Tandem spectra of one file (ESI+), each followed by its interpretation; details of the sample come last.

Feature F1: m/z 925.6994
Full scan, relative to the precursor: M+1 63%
(86.0969 58) C5H12N+
(92.1039 148)
(184.0735 1000) C5H15NO4P+
(309.7433 43)
(677.4055 41)
Call: Likely formula C52H94NO9P ([M+NH4]+, ion C52H98N2O9P+). Estimated probability 0.81. RT = 2.8 min CE 30.
Structure candidates for C52H94NO9P [M+NH4]+, most likely first: CCCCCCCCCCCCCCCC(=O)OCC(COP(=O)([O-])OCC[N+](C)(C)C)OC(=O)OC1CCC2(C)C(=CCC3C2CCC2(C)C(C(C)CCCC(C)C)CCC32)C1, p=0.30; none of these, p=0.70

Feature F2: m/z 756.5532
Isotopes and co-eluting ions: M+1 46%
(86.0972 95) C5H12N+
(184.0735 1000) C5H15NO4P+
Call: Likely formula C42H78NO8P ([M+H]+, ion C42H79NO8P+). Estimated probability 0.93. RT = 2.7 min CE 30.

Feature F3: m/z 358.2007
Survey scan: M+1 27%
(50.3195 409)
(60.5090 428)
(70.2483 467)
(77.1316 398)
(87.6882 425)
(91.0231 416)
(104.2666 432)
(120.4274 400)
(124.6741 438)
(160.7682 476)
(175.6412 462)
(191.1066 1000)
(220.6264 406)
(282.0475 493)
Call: Ion formula probably C21H28NO4+. Much of the strong signal is not assigned to this ion. RT = 2.8 min CE 30.

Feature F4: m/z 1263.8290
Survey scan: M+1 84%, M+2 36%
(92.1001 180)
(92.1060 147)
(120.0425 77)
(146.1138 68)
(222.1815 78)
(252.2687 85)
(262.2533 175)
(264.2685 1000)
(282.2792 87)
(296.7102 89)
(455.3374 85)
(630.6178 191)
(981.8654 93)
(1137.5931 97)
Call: Ion formula probably C65H119N2O21+. The call may need more than this one scan. RT = 2.7 min CE 30.

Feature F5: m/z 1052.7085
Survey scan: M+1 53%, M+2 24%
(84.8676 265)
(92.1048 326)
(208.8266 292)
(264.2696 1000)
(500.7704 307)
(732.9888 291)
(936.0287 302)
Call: Ion formula probably C54H102NO18+. Much of the strong signal is not assigned to this ion. RT = 2.8 min CE 30.

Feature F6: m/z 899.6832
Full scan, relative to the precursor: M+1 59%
(62.9877 55)
(69.8774 43)
(74.0492 47)
(86.0972 56) C5H12N+
(92.1023 363)
(99.8587 43)
(184.0735 1000)
(215.9356 47)
(319.6753 51)
Call: Ion formula probably C48H97N2NaO9P+. Another ion of the same compound would help confirm this. Estimated probability 0.70. RT = 2.7 min CE 30.

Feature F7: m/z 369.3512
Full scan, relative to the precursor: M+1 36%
(81.0708 624) C6H9+
(88.9143 426)
(95.0860 626) C7H11+
(147.1179 563) C11H15+
(149.1323 677)
(161.1330 604) C12H17+
(313.8482 419)
(369.3516 1000) C27H45+ (precursor)
Call: The ion is C27H45+. Likely class: Steroids and steroid derivatives. Estimated probability 0.99. RT = 2.8 min CE 30.

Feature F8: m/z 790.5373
(67.0552 44) C5H7+
(81.0706 51) C6H9+
(86.0971 69) C5H12N+
(95.0862 54) C7H11+
(184.0735 1000) C5H15NO4P+
(605.5497 72)
(649.5190 111)
Call: The ion is C45H77NO8P+. This scan alone may not settle the call. Estimated probability 0.98. The spectrum may be mixed. RT = 2.8 min CE 30.

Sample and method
Species: Homo sapiens
MS platform: Thermo Q Exactive Orbitrap
Material: melanoma cells
Extract: methanol
Method: positive ion mode, C18 reversed phase
Strain: A375
Sample metadata: chromatography: Reversed phase; Phenomenex Kinetex C18 (30 x 2.1mm,1.7 um)
Title: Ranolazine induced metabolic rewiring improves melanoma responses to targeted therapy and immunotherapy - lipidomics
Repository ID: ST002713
